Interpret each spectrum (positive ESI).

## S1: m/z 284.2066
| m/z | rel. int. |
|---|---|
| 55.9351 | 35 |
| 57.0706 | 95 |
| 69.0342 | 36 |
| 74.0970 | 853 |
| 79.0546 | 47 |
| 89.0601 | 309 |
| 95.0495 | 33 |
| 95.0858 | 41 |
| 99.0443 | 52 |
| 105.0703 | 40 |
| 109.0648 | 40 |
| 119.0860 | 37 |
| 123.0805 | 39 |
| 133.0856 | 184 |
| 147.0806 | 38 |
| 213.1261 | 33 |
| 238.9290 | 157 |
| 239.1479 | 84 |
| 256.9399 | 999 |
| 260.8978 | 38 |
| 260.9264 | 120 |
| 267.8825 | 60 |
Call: Composition C12H30NO6+; not identified further. Class: Organooxygen compounds. This scan alone may not settle the call. Estimated probability 0.96. Retention time: 0.9 min.

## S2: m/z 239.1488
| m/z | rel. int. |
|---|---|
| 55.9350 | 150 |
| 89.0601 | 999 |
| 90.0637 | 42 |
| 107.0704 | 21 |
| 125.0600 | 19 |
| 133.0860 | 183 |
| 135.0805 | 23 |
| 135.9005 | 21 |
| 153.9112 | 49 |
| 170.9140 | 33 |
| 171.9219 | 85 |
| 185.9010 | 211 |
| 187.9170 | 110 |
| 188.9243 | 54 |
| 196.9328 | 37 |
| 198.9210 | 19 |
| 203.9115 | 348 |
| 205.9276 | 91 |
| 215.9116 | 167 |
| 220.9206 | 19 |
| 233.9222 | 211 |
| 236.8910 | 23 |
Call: Fragments: 133.0860 C6H13O3+, 89.0601 C4H9O2+. Tentatively pentaethylene glycol, OCCOCCOCCOCCOCCO (C10H22O6, [M+H]+). Retention time: 0.9 min.

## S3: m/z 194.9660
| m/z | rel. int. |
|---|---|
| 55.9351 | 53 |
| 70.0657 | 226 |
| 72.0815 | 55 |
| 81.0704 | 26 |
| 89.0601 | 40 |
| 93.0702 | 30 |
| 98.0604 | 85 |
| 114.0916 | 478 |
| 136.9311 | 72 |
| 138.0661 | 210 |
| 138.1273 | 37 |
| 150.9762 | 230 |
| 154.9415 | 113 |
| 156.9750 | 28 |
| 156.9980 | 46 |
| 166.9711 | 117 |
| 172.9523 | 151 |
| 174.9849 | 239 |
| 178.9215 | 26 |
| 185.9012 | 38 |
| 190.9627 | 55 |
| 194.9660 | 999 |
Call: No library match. No confident formula. Losses from the precursor: CO to 166.9711, CO2 to 150.9762. Retention time: 0.9 min.

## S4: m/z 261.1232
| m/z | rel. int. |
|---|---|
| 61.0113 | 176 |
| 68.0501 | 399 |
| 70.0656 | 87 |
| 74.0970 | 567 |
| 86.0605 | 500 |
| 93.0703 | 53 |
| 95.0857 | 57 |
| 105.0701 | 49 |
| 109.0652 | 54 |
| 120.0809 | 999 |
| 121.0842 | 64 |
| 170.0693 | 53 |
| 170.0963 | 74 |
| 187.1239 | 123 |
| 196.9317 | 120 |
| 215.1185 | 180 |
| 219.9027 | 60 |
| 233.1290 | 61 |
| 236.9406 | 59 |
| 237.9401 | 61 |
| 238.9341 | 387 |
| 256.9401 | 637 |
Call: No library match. No confident formula. Losses from the precursor: CH2O2 to 215.1185, C2H2O3 to 187.1239. Small ions: 120.0809 C8H10N+, 86.0605 C4H8NO+, 74.0970 C4H12N+. Commonly read as 120.0809 (phenylalanine immonium), though other structures fit. Retention time: 0.9 min.

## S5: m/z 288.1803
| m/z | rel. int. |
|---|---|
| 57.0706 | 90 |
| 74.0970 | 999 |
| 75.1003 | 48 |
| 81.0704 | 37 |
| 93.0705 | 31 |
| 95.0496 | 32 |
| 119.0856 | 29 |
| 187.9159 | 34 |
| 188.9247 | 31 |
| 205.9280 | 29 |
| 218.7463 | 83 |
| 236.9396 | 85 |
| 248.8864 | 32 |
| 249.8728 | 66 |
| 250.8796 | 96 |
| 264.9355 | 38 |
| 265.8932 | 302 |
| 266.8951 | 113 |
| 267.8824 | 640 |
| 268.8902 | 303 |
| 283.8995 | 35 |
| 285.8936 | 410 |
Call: Composition C14H26NO5+; not identified further. Much of the strong signal is not assigned to this ion. Retention time: 0.9 min.

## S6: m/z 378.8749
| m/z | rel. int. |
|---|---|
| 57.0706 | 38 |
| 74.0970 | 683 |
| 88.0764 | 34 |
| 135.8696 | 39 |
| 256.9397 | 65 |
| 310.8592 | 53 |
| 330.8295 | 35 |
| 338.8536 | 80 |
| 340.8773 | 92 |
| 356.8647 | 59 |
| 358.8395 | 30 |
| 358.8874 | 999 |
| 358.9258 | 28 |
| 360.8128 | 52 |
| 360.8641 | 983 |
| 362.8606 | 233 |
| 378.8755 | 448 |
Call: Reads as inorganic or metal-containing ion. Estimated probability 0.80. Retention time: 0.9 min.

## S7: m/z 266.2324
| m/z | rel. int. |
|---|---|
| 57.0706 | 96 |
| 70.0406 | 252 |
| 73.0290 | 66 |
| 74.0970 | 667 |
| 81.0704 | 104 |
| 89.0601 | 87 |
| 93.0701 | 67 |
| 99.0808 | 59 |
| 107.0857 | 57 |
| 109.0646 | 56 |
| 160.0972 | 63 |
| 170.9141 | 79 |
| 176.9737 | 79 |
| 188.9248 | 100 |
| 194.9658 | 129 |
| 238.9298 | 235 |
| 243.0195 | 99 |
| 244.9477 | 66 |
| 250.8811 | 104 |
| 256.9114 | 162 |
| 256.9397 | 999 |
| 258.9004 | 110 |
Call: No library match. No confident formula. Small ions: 74.0970 C4H12N+. Retention time: 0.9 min.

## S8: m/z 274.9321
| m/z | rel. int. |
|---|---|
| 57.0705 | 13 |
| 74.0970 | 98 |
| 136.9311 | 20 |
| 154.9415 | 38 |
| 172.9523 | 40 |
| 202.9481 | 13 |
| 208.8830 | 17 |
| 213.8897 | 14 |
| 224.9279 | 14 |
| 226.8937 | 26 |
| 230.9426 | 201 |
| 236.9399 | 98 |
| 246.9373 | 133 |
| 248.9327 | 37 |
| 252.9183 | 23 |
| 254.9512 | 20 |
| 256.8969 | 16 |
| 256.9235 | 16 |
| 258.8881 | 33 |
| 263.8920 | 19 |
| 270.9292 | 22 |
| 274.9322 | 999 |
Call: Reads as inorganic or metal-containing ion. Estimated probability 0.80. Retention time: 0.9 min.

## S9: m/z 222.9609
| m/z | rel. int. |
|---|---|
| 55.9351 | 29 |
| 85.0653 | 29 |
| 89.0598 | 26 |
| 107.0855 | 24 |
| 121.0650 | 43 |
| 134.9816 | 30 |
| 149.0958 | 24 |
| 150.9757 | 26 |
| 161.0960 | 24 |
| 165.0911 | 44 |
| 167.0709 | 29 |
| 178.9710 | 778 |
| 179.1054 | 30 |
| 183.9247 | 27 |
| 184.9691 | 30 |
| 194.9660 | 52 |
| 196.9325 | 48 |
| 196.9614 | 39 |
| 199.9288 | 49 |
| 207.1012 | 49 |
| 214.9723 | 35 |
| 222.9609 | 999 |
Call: Reads as inorganic or metal-containing ion. This scan alone may not settle the call. Estimated probability 0.78. Retention time: 0.9 min.

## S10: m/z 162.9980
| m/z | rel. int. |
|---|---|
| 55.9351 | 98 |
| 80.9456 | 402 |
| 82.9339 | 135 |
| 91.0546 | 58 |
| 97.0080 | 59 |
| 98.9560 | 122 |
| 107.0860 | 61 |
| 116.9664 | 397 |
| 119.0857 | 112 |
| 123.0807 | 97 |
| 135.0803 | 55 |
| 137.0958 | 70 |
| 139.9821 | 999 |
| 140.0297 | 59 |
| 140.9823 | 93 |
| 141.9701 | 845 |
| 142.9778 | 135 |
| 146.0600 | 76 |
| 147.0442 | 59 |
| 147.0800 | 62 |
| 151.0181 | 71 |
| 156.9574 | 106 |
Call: Reads as inorganic or metal-containing ion. This scan alone may not settle the call. Estimated probability 0.78. Retention time: 0.9 min.

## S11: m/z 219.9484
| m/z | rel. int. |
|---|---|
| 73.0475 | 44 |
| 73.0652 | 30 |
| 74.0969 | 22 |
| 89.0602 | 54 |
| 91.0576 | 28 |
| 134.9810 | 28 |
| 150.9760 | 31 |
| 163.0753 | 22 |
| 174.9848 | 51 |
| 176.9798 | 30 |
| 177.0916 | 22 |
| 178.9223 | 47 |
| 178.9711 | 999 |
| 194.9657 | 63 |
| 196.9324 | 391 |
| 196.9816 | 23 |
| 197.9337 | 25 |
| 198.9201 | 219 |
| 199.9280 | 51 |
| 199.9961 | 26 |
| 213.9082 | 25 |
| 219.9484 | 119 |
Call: Reads as inorganic or metal-containing ion. Estimated probability 0.80. Retention time: 1.0 min.

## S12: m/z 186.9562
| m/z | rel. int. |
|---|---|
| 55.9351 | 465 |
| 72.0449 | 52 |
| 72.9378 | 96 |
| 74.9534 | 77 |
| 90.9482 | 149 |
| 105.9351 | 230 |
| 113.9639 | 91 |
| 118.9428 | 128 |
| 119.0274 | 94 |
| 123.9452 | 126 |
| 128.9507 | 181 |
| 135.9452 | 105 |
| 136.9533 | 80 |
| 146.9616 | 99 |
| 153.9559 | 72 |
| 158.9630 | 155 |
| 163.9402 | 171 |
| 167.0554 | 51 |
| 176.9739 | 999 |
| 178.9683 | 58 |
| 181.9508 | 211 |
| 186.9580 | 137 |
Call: Reads as inorganic or metal-containing ion. Estimated probability 0.80. Retention time: 1.0 min.

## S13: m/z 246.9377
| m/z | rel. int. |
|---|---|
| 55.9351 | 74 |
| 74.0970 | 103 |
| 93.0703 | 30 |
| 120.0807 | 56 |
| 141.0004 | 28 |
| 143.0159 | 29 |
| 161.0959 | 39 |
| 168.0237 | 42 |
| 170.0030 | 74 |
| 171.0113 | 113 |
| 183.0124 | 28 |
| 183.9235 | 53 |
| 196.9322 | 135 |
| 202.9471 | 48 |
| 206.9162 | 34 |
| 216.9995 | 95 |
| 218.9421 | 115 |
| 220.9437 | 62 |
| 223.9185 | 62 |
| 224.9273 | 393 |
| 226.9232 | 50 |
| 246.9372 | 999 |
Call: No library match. No confident formula. Retention time: 1.0 min.

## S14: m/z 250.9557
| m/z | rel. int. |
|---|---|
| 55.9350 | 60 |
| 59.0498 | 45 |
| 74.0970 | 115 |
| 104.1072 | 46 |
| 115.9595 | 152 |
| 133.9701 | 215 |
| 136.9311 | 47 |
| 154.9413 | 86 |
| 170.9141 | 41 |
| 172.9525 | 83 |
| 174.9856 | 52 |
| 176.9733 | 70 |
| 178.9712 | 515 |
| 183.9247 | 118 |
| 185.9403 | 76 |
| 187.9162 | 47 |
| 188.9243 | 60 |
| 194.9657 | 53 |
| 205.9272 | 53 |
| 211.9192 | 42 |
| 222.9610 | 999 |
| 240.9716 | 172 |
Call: Reads as inorganic or metal-containing ion. Estimated probability 0.80. Retention time: 1.0 min.

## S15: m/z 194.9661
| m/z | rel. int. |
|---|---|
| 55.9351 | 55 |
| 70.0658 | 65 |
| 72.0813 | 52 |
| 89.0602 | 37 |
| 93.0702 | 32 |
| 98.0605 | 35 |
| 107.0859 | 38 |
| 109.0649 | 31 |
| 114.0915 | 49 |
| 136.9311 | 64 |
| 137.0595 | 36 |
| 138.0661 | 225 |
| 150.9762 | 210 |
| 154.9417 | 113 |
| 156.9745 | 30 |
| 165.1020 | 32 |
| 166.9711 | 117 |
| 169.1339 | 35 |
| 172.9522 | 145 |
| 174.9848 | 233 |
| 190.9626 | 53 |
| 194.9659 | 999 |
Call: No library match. No confident formula. Losses from the precursor: CO to 166.9711, CO2 to 150.9762. Retention time: 1.0 min.

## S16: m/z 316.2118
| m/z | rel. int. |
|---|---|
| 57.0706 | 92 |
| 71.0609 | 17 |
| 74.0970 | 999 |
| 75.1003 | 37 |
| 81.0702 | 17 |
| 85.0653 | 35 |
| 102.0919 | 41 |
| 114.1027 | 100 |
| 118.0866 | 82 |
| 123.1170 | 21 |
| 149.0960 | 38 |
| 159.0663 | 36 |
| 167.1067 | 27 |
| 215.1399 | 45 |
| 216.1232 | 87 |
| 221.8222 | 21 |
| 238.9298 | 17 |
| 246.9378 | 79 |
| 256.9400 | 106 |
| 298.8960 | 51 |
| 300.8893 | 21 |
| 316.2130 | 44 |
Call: Fragment formulas: 216.1232 C10H18NO4+, 118.0866 C5H12NO2+, 102.0919 C5H12NO+, 74.0970 C4H12N+, 57.0706 C4H9+. Likely formula C16H29NO5 ([M+H]+, ion C16H30NO5+). Estimated probability 0.84. Retention time: 1.0 min.
Possible structures for C16H29NO5 [M+H]+ (probability): COC(=O)CCC(=O)OCCN1C(C)(C)CC(O)CC1(C)C (45%); C=C(CC(=O)OC)OOCCN1C(C)(C)CC(O)CC1(C)C (14%); CC1(C)CC(O)CC(C)(C)N1CCOC(=O)CCCC(=O)O (in silico) (3%); something else (38%)

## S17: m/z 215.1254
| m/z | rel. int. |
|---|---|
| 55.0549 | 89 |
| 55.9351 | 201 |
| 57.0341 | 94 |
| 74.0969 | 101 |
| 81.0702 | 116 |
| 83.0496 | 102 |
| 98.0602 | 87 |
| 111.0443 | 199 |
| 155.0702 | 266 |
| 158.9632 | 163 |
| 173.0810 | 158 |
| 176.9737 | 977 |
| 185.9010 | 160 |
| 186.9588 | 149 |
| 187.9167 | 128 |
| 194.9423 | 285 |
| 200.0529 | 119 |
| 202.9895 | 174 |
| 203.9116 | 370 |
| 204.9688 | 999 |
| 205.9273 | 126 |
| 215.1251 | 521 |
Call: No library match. No confident formula. Small ions: 74.0969 C4H12N+. Retention time: 1.0 min.

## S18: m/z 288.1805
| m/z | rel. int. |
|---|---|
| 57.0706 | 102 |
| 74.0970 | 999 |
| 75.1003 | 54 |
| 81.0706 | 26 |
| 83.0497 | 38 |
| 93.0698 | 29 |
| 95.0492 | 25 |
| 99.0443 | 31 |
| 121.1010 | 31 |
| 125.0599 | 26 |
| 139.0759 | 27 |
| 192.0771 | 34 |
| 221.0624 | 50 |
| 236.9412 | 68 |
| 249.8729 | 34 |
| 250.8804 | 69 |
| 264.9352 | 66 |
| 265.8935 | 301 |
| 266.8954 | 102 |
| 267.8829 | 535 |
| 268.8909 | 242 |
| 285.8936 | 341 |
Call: Composition C14H26NO5+; not identified further. Much of the strong signal is not assigned to this ion. Retention time: 1.0 min.

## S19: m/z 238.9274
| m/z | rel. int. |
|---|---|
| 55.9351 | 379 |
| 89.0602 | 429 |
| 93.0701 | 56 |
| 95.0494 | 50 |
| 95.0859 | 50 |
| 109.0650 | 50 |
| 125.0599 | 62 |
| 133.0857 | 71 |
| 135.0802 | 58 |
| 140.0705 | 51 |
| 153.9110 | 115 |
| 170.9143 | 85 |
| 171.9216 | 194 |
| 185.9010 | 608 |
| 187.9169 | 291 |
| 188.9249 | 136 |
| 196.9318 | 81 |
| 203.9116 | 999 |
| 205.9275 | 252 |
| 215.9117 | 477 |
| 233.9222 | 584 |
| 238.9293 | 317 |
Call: Reads as iron adduct ion (FeC4H6NO5Cl+). Estimated probability 0.74. Retention time: 1.0 min.

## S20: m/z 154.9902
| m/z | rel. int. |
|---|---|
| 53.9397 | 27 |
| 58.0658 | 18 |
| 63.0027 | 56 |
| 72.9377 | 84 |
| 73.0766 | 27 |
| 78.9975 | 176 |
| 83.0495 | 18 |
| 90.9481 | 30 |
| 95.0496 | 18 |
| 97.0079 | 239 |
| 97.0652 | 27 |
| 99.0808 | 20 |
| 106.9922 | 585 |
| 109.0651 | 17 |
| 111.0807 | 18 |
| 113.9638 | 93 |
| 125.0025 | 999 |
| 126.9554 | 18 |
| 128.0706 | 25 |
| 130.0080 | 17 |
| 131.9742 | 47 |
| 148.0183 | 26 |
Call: Reads as iron adduct ion (FeC4H7N2O+). This scan alone may not settle the call. Estimated probability 0.89. Retention time: 1.0 min.

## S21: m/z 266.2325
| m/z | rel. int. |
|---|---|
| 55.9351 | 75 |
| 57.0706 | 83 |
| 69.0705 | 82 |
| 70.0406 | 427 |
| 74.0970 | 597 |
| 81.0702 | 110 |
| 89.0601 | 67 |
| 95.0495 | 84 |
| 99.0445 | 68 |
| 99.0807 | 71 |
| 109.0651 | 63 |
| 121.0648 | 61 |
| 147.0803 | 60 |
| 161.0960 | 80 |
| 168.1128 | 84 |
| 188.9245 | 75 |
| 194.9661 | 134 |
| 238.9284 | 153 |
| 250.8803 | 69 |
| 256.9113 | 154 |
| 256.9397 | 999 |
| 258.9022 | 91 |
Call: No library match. No confident formula. Small ions: 74.0970 C4H12N+. Retention time: 1.0 min.

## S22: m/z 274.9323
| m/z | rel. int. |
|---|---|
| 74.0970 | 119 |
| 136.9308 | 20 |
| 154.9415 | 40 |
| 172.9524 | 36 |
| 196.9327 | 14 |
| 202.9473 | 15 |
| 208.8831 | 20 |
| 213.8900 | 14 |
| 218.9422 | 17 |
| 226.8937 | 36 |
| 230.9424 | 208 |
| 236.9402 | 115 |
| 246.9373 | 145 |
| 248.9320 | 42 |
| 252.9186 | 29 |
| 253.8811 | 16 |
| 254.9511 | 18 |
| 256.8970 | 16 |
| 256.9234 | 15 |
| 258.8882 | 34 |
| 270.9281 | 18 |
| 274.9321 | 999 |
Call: Reads as inorganic or metal-containing ion. Estimated probability 0.80. Retention time: 1.0 min.

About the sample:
Source given for the study: environmental samples
MS platform: Q Exactive HF
Preparation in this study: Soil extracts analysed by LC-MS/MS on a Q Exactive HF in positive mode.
Material: forest soil
Setting: forest
Method: positive mode LC-MS/MS, Q Exactive HF
Data set: Tuebingen Forest Soil Meta-Metabolome
